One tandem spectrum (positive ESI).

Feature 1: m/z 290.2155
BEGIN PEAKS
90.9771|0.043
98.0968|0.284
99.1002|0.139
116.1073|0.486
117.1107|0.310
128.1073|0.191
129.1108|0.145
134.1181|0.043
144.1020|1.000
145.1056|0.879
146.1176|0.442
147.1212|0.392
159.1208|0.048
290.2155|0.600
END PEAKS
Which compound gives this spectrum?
Tentative composition C14H29N2O4+. What was isolated is the M+1 isotope of that ion. Confidence 0.88. It comes off at 250 s.

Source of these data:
Source given for the study: environmental samples
MS platform: Q Exactive
Preparation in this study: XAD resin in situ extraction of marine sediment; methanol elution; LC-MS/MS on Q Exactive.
Material: marine sediment
Extract: XAD resin in situ extraction
Dataset: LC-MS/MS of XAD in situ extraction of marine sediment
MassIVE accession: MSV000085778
